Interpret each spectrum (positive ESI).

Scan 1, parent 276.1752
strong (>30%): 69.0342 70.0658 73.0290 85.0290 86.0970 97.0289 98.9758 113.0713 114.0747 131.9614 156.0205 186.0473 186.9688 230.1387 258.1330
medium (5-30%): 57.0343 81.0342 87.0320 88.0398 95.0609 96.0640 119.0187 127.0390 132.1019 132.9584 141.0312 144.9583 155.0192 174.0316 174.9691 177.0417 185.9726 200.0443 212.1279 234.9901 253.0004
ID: Reads as inorganic or metal-containing ion. This scan alone may not settle the call. Confidence 0.78. Retention 18 s.

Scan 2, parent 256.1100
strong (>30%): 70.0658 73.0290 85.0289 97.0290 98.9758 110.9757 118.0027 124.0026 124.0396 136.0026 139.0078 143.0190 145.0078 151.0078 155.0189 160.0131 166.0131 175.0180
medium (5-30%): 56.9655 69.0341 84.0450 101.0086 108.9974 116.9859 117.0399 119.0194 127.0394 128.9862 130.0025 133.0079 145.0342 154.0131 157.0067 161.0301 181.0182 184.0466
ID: Reads as inorganic or metal-containing ion. This scan alone may not settle the call. Confidence 0.78. Retention 18 s.

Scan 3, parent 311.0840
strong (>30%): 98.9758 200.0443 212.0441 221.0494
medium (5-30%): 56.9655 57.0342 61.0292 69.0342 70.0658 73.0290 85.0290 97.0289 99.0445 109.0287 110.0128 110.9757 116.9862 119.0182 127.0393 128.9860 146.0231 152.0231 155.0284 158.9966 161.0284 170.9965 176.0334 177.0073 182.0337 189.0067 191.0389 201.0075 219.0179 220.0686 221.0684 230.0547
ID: Reads as calcium adduct ion (CaC10H23O6S+). Confidence 0.70. Retention 18 s.

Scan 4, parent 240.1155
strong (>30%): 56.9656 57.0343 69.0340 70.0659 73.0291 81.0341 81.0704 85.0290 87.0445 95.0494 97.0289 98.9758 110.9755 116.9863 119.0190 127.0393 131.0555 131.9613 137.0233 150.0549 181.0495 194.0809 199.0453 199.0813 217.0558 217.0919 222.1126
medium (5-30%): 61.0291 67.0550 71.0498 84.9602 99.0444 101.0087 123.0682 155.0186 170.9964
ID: Reads as metal adduct ion. This scan alone may not settle the call. Confidence 0.69. Retention 18 s.

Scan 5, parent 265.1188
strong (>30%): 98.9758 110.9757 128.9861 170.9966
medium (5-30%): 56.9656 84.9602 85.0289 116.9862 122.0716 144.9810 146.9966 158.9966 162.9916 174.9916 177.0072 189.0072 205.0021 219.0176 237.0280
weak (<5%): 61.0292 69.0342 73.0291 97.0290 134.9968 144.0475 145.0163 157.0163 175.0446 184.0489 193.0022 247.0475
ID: Reads as calcium adduct ion (CaC7H21N4O4+). Confidence 0.87. Retention 19 s.

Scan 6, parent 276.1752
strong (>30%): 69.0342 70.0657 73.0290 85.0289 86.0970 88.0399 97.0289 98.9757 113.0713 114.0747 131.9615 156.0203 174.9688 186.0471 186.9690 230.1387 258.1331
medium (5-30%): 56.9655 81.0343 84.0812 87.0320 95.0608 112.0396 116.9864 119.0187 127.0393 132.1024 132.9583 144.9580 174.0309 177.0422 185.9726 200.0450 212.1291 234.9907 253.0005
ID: Reads as inorganic or metal-containing ion. This scan alone may not settle the call. Confidence 0.78. Retention 19 s.

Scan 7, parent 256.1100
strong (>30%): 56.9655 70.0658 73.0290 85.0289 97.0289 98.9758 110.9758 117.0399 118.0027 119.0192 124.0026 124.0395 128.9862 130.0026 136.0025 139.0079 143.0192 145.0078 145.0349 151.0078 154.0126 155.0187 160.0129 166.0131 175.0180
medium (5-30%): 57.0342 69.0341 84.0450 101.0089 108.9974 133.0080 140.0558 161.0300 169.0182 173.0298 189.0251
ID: Reads as inorganic or metal-containing ion. This scan alone may not settle the call. Confidence 0.78. Retention 19 s.

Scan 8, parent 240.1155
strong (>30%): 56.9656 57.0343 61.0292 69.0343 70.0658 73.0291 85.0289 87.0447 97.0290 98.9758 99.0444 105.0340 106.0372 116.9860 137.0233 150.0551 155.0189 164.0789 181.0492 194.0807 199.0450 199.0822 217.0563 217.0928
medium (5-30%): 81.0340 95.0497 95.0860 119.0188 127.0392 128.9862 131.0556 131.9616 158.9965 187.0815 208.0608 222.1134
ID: Reads as metal adduct ion. This scan alone may not settle the call. Confidence 0.69. Retention 19 s.

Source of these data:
Source given for the study: chemicals
MS platform: Q Exactive Plus
Preparation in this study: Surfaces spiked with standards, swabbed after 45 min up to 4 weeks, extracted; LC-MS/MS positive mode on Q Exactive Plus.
Setting: Metal surface
Dose: 0.005 uM
Time: 2880 min
Material: hydroxybupropion
Title: Swabbing Project Massive Documents data
